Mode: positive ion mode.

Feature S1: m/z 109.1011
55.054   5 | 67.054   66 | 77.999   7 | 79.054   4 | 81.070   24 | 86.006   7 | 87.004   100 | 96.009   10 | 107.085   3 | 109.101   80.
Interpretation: Composition C8H13+; not identified further. Observed at 3.3 min.

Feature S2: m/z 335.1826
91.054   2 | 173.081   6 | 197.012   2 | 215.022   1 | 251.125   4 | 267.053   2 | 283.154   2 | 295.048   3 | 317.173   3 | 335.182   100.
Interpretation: C17H28NaO5+; most likely C17H28O5 as [M+Na]+. No structure assigned. Estimated probability 0.80. Observed at 3.6 min.
Peaks: 335.182 C17H28NaO5+ (precursor) | 317.173 C17H26NaO4+ | 283.154 C15H23O5+ | 251.125 C12H20NaO4+ | 173.081 C8H13O4+ | 91.054 C7H7+

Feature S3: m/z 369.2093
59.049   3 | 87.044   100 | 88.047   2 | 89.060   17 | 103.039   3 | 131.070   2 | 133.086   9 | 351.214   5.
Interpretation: Tentative formulas, best first: C20H33O4S+ (score 0.17, explains 80%). Low-mass fragments fit 133.086 C6H13O3+, 89.060 C4H9O2+, 87.044 C4H7O2+. Often a marker: 89.060 (polyethylene glycol unit); isomers are possible. Observed at 3.1 min.

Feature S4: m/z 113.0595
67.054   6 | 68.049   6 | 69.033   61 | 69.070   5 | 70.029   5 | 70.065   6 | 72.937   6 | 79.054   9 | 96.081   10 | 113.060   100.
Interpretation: [M+H-H2O]+ of C6H10O3; best candidate, uncertain: (Hydroxyethyl)methacrylate, C=C(C)C(=O)OCCO. Estimated probability 0.65. Observed at 2.7 min.
Chance of each structure for C6H10O3 [M+H-H2O]+: (Hydroxyethyl)methacrylate, C=C(C)C(=O)OCCO, p=0.65 | none of these, p=0.35
Peaks: 113.060 C6H9O2+ (precursor) | 69.070 C5H9+ | 69.033 C4H5O+ | 67.054 C5H7+

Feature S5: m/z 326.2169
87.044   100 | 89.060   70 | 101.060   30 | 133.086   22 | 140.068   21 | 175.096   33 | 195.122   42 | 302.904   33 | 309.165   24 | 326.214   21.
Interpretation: C14H32NO7+; most likely C14H28O7 as [M+NH4]+. No structure assigned. Estimated probability 0.76. Observed at 2.1 min.
Peaks: 326.214 C14H32NO7+ (precursor) | 195.122 C8H19O5+ | 175.096 C8H15O4+ | 133.086 C6H13O3+ | 101.060 C5H9O2+ | 89.060 C4H9O2+ | 87.044 C4H7O2+

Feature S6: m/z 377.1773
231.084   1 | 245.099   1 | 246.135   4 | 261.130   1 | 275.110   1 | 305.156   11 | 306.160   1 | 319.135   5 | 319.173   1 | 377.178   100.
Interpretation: [M+Na]+ of C15H30O9; best candidate, uncertain: O=C(O)CCOCCOCCOCCOCCOCCOCCO. Likely class: Carboxylic acids and derivatives. Estimated probability 0.60. Observed at 2.8 min.
Chance of each structure for C15H30O9 [M+Na]+: O=C(O)CCOCCOCCOCCOCCOCCOCCO, p=0.60 | none of these, p=0.40
Peaks: 377.178 C15H30NaO9+ (precursor) | 319.173 C13H28NaO7+ | 319.135 C12H24NaO8+ | 305.156 C12H26NaO7+ | 275.110 C10H20NaO7+ | 261.130 C10H22NaO6+ | 245.099 C9H18NaO6+ | 231.084 C8H16NaO6+

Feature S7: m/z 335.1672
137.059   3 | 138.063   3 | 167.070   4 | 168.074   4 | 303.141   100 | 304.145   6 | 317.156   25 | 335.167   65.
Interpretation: Best ion formula, uncertain: C13H28NaO8+. This ion alone may not settle the call. Estimated probability 0.85. Observed at 2.1 min.
Peaks: 335.167 C13H28NaO8+ (precursor) | 317.156 C13H26NaO7+ | 303.141 C12H24NaO7+ | 167.070 C9H11O3+

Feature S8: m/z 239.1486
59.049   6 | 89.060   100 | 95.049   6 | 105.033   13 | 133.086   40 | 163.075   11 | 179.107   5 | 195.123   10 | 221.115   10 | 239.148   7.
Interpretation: [M+H]+ of C10H22O6; probably pentaethylene glycol, OCCOCCOCCOCCOCCO or a near isomer. Likely class: Organooxygen compounds. Estimated probability 0.71. Observed at 2.1 min.
Chance of each structure for C10H22O6 [M+H]+: pentaethylene glycol, OCCOCCOCCOCCOCCO, p=0.39 | none of these, p=0.61
Peaks: 239.148 C10H23O6+ (precursor) | 195.123 C8H19O5+ | 133.086 C6H13O3+ | 105.033 C7H5O+ | 95.049 C6H7O+ | 89.060 C4H9O2+ | 59.049 C3H7O+

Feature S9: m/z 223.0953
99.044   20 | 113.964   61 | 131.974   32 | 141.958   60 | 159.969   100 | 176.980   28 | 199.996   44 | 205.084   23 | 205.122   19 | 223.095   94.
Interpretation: Best ion formula, uncertain: C12H15O4+. The call may need more than this one scan. Much of the strong signal is not assigned to this ion. Observed at 2.5 min.

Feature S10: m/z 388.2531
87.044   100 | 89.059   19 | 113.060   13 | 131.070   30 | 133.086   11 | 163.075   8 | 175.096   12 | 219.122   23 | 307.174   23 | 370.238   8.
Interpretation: [M+NH4]+ of C16H34O9; best candidate, uncertain: Octaethylene glycol, OCCOCCOCCOCCOCCOCCOCCOCCO. Likely class: Organooxygen compounds. Estimated probability 0.64. Observed at 2.1 min.
Chance of each structure for C16H34O9 [M+NH4]+: Octaethylene glycol, OCCOCCOCCOCCOCCOCCOCCOCCO, p=0.64 | none of these, p=0.36
Peaks: 307.174 C14H27O7+ | 175.096 C8H15O4+ | 163.075 C10H11O2+ | 133.086 C6H13O3+ | 131.070 C6H11O3+ | 113.060 C6H9O2+ | 89.059 C4H9O2+ | 87.044 C4H7O2+

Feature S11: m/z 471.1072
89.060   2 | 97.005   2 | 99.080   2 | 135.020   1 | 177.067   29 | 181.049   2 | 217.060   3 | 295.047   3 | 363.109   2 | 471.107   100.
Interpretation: Low-mass fragments fit 99.080 C6H11O+, 89.060 C4H9O2+. Observed at 3.2 min.

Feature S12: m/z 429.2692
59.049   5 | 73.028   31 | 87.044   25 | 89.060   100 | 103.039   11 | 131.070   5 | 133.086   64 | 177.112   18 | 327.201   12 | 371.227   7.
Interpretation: C19H41O10+; most likely C19H40O10 as [M+H]+. No structure assigned. Likely class: Organooxygen compounds. Estimated probability 0.84. Observed at 3.1 min.
Chance of each structure for C19H40O10 [M+H]+: CC(O)COCCOCCOCCOCCOCCOCCOCCOCCO, p=0.13 | CC(CO)OCCOCCOCCOCCOCCOCCOCCOCCO (in silico), p=0.06 | OCCCOCCOCCOCCOCCOCCOCCOCCOCCO (in silico), p=0.04 | nonaethylene glycol monomethyl ether, COCCOCCOCCOCCOCCOCCOCCOCCOCCO, p=0.04 | none of these, p=0.73
Peaks: 371.227 C16H35O9+ | 327.201 C14H31O8+ | 177.112 C8H17O4+ | 133.086 C6H13O3+ | 131.070 C6H11O3+ | 103.039 C4H7O3+ | 89.060 C4H9O2+ | 87.044 C4H7O2+ | 73.028 C3H5O2+ | 59.049 C3H7O+

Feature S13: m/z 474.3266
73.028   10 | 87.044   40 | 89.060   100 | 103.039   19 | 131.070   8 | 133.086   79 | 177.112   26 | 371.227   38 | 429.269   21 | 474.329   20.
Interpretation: C21H48NO10+; most likely C21H44O10 as [M+NH4]+. No structure assigned. Likely class: Organooxygen compounds. Estimated probability 0.90. Observed at 3.1 min.
Chance of each structure for C21H44O10 [M+NH4]+: CCCOCCOCCOCCOCCOCCOCCOCCOCCOCCO, p=0.10 | CC(O)COC(C)COC(C)COCCOCCOCCOCCOCCOCCO (in silico), p=0.08 | CC(CO)OCC(C)OCC(C)OCCOCCOCCOCCOCCOCCO (in silico), p=0.07 | CC(C)OCCOCCOCCOCCOCCOCCOCCOCCOCCO, p=0.03 | none of these, p=0.72
Peaks: 474.329 C21H48NO10+ (precursor) | 429.269 C19H41O10+ | 371.227 C16H35O9+ | 177.112 C8H17O4+ | 133.086 C6H13O3+ | 131.070 C6H11O3+ | 103.039 C4H7O3+ | 89.060 C4H9O2+ | 87.044 C4H7O2+ | 73.028 C3H5O2+

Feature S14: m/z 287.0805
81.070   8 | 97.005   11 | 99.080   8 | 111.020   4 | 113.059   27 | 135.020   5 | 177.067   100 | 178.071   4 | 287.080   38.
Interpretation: Best ion formula, uncertain: C9H21O6P2+. Estimated probability 0.59. Observed at 2.5 min.
Chance of each structure for C9H20O6P2 [M+H]+: CCC1(COP(C)(=O)OC)COP(C)(=O)OC1, p=0.24 | COP1(=O)OC(C)(P(=O)(OC)OC)CC1(C)C, p=0.03 | none of these, p=0.73
Peaks: 287.080 C9H21O6P2+ (precursor) | 177.067 C7H14O3P+ | 135.020 C4H8O3P+ | 113.059 C6H9O2+ | 111.020 C2H8O3P+ | 99.080 C6H11O+ | 97.005 CH6O3P+ | 81.070 C6H9+

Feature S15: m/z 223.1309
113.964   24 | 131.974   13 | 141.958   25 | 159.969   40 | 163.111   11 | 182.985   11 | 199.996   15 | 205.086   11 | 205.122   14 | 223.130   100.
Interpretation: Best ion formula, uncertain: C11H20NaO3+. May be an in-source fragment. Much of the strong signal is not assigned to this ion. Observed at 3.3 min.

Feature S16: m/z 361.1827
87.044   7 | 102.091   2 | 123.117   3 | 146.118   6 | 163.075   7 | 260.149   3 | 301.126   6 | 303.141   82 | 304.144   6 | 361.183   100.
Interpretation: Best ion formula, uncertain: C15H30NaO8+. Estimated probability 0.53. Observed at 2.6 min.
Peaks: 361.183 C15H30NaO8+ (precursor) | 303.141 C12H24NaO7+ | 301.126 C12H22NaO7+ | 163.075 C10H11O2+ | 87.044 C4H7O2+

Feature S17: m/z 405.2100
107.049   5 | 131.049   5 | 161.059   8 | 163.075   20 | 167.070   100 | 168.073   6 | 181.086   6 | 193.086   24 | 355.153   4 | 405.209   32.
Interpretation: C17H34NaO9+; most likely C17H34O9 as [M+Na]+. No structure assigned. This ion alone may not settle the call. Estimated probability 0.77. Observed at 3.4 min.
Peaks: 405.209 C17H34NaO9+ (precursor) | 193.086 C11H13O3+ | 181.086 C10H13O3+ | 167.070 C9H11O3+ | 163.075 C10H11O2+ | 161.059 C10H9O2+ | 131.049 C9H7O+ | 107.049 C7H7O+

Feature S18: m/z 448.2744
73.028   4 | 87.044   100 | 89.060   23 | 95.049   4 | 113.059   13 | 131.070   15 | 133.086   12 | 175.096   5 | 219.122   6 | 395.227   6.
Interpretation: Best ion formula, uncertain: C18H42NO11+. Estimated probability 0.66. Observed at 2.7 min.
Peaks: 395.227 C18H35O9+ | 219.122 C10H19O5+ | 175.096 C8H15O4+ | 133.086 C6H13O3+ | 131.070 C6H11O3+ | 113.059 C6H9O2+ | 95.049 C6H7O+ | 89.060 C4H9O2+ | 87.044 C4H7O2+ | 73.028 C3H5O2+

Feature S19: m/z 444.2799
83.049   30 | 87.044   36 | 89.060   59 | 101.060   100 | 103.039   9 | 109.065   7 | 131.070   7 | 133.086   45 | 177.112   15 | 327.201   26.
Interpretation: C19H42NO10+; most likely C19H38O10 as [M+NH4]+. No structure assigned. Estimated probability 0.80. Observed at 3.0 min.
Peaks: 327.201 C14H31O8+ | 177.112 C8H17O4+ | 133.086 C6H13O3+ | 131.070 C6H11O3+ | 109.065 C7H9O+ | 103.039 C4H7O3+ | 101.060 C5H9O2+ | 89.060 C4H9O2+ | 87.044 C4H7O2+ | 83.049 C5H7O+

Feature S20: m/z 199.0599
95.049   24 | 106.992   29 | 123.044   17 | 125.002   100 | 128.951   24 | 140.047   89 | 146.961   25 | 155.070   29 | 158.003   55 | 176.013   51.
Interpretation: C9H11O5+; most likely C9H10O5 as [M+H]+. No structure assigned. Observed at 2.8 min.

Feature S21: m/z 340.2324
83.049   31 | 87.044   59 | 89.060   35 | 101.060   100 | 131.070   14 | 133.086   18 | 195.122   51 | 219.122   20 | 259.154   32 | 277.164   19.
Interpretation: Best ion formula, uncertain: C15H34NO7+. Estimated probability 0.68. Observed at 2.0 min.
Peaks: 277.164 C13H25O6+ | 259.154 C13H23O5+ | 195.122 C8H19O5+ | 133.086 C6H13O3+ | 131.070 C6H11O3+ | 101.060 C5H9O2+ | 89.060 C4H9O2+ | 87.044 C4H7O2+ | 83.049 C5H7O+

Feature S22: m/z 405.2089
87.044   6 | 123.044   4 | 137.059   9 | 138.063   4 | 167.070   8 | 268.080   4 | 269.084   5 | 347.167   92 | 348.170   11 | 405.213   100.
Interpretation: Tentative formulas, best first: C23H33O4S+ (score 0.24, explains 74%). Low-mass fragments fit 87.044 C4H7O2+. Observed at 2.8 min.

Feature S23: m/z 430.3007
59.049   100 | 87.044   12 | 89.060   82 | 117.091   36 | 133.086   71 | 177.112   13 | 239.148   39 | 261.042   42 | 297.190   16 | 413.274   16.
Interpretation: C19H44NO9+; most likely C19H40O9 as [M+NH4]+. No structure assigned. Likely class: Organooxygen compounds. Estimated probability 0.89. Observed at 3.5 min.
Chance of each structure for C19H40O9 [M+NH4]+: CC(CO)OCC(C)OCC(C)OCCOCCOCCOCCOCCO (in silico), p=0.15 | none of these, p=0.85
Peaks: 413.274 C19H41O9+ | 297.190 C13H29O7+ | 239.148 C10H23O6+ | 177.112 C8H17O4+ | 133.086 C6H13O3+ | 117.091 C6H13O2+ | 89.060 C4H9O2+ | 87.044 C4H7O2+ | 59.049 C3H7O+

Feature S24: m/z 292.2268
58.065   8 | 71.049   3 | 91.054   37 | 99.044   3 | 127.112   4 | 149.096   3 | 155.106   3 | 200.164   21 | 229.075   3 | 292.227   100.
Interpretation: C18H30NO2+; most likely C18H30NO2 as [M]+. No structure assigned. This scan alone may not settle the call. Estimated probability 0.78. Observed at 3.7 min.
Chance of each structure for C18H30NO2 [M]+: C[N+](C)(CCCCCCCCC(=O)O)Cc1ccccc1 (in silico), p=0.17 | none of these, p=0.83
Peaks: 292.227 C18H30NO2+ (precursor) | 200.164 C11H22NO2+ | 155.106 C9H15O2+ | 149.096 C10H13O+ | 127.112 C8H15O+ | 99.044 C5H7O2+ | 91.054 C7H7+ | 71.049 C4H7O+ | 58.065 C3H8N+

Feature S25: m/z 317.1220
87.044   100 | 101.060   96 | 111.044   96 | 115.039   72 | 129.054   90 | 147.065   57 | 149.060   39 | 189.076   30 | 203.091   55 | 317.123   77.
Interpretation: Low-mass fragments fit 147.065 C6H11O4+, 129.054 C6H9O3+, 115.039 C5H7O3+, 111.044 C6H7O2+, 101.060 C5H9O2+, 87.044 C4H7O2+. Observed at 3.0 min.

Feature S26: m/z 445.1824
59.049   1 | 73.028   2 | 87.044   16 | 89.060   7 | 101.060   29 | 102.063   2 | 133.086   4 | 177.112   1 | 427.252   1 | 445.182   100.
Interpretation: C22H30NaO8+; most likely C22H30O8 as [M+Na]+. No structure assigned. Estimated probability 0.81. Observed at 3.5 min.
Chance of each structure for C22H30O8 [M+Na]+: 5,5'-Dimethoxysecoisolariciresinol, COc1cc(CC(CO)C(CO)Cc2cc(OC)c(O)c(OC)c2)cc(OC)c1O, p=0.39 | none of these, p=0.61
Peaks: 445.182 C22H30NaO8+ (precursor) | 177.112 C8H17O4+ | 133.086 C6H13O3+ | 101.060 C5H9O2+ | 89.060 C4H9O2+ | 87.044 C4H7O2+ | 73.028 C3H5O2+ | 59.049 C3H7O+

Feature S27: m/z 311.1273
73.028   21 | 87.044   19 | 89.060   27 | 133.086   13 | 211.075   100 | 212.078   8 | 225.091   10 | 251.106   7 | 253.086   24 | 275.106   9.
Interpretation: Composition C19H19O4+; not identified further. This scan alone may not settle the call. Estimated probability 0.95. Observed at 2.7 min.
Peaks: 275.106 C19H15O2+ | 253.086 C16H13O3+ | 251.106 C17H15O2+ | 225.091 C15H13O2+ | 211.075 C14H11O2+ | 87.044 C4H7O2+ | 73.028 C3H5O2+

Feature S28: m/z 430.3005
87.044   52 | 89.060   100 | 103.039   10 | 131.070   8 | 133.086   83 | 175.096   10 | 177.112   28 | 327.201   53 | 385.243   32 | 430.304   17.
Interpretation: Best ion formula, uncertain: C19H44NO9+. Estimated probability 0.68. Observed at 3.0 min.
Chance of each structure for C19H40O9 [M+NH4]+: CC(C)OCCOCCOCCOCCOCCOCCOCCOCCO, p=0.12 | CCCOCCOCCOCCOCCOCCOCCOCCOCCO, p=0.04 | none of these, p=0.84
Peaks: 430.304 C19H44NO9+ (precursor) | 385.243 C17H37O9+ | 327.201 C14H31O8+ | 177.112 C8H17O4+ | 175.096 C8H15O4+ | 133.086 C6H13O3+ | 131.070 C6H11O3+ | 103.039 C4H7O3+ | 89.060 C4H9O2+ | 87.044 C4H7O2+

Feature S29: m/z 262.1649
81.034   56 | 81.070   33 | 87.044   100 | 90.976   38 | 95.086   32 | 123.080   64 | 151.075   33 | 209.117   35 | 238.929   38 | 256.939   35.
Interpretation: Best ion formula, uncertain: C12H24NO5+. Estimated probability 0.81. Observed at 2.3 min.
Peaks: 209.117 C12H17O3+ | 151.075 C9H11O2+ | 123.080 C8H11O+ | 95.086 C7H11+ | 87.044 C4H7O2+ | 81.070 C6H9+ | 81.034 C5H5O+

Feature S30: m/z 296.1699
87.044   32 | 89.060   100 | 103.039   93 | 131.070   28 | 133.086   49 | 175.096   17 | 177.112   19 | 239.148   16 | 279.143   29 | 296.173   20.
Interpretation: [M+NH4]+ of C12H22O7; best candidate, uncertain: 1,4,7,10,13,16-hexaoxacyclooctadecan-2-one, O=C1COCCOCCOCCOCCOCCO1. Estimated probability 0.64. Observed at 2.4 min.
Chance of each structure for C12H22O7 [M+NH4]+: 1,4,7,10,13,16-hexaoxacyclooctadecan-2-one, O=C1COCCOCCOCCOCCOCCO1, p=0.64 | none of these, p=0.36
Peaks: 296.173 C12H26NO7+ (precursor) | 279.143 C12H23O7+ | 239.148 C10H23O6+ | 177.112 C8H17O4+ | 175.096 C8H15O4+ | 133.086 C6H13O3+ | 131.070 C6H11O3+ | 103.039 C4H7O3+ | 89.060 C4H9O2+ | 87.044 C4H7O2+

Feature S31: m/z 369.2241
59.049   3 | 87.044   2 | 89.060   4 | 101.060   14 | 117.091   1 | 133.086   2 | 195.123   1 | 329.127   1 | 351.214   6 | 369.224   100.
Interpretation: C18H34NaO6+; most likely C18H34O6 as [M+Na]+. No structure assigned. This scan alone may not settle the call. Estimated probability 0.88. Observed at 3.3 min.
Peaks: 369.224 C18H34NaO6+ (precursor) | 351.214 C18H32NaO5+ | 195.123 C8H19O5+ | 133.086 C6H13O3+ | 117.091 C6H13O2+ | 101.060 C5H9O2+ | 89.060 C4H9O2+ | 87.044 C4H7O2+ | 59.049 C3H7O+

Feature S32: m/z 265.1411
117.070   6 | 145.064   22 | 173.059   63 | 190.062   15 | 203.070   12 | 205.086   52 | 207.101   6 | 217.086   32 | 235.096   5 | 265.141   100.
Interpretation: Best ion formula, uncertain: C13H22NaO4+. This ion alone may not settle the call. Observed at 3.4 min.

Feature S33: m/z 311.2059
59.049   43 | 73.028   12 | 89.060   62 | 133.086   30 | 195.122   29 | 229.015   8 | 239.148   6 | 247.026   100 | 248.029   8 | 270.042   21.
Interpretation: Best ion formula, uncertain: C14H31O7+. Estimated probability 0.51. Observed at 2.9 min.
Peaks: 239.148 C10H23O6+ | 195.122 C8H19O5+ | 133.086 C6H13O3+ | 89.060 C4H9O2+ | 73.028 C3H5O2+ | 59.049 C3H7O+

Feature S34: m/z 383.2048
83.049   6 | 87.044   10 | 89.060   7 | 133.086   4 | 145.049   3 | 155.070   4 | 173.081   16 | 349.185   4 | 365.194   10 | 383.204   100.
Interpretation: C18H32NaO7+; most likely C18H32O7 as [M+Na]+. No structure assigned. This scan alone may not settle the call. Estimated probability 0.74. Observed at 3.2 min.
Peaks: 383.204 C18H32NaO7+ (precursor) | 365.194 C18H30NaO6+ | 173.081 C8H13O4+ | 155.070 C8H11O3+ | 145.049 C6H9O4+ | 133.086 C6H13O3+ | 89.060 C4H9O2+ | 87.044 C4H7O2+ | 83.049 C5H7O+

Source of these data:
Source given for the study: built environment
Instrument: Q Exactive
Preparation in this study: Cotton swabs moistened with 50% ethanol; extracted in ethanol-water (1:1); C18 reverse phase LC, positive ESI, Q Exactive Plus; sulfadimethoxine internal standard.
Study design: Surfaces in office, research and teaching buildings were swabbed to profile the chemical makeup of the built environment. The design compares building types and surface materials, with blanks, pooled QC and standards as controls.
Method: C18 positive ESI Q Exactive Plus
Setting: office building
Surface location: building_door_handle
Extract: 50% ethanol
Material: metal surface swab
Dataset: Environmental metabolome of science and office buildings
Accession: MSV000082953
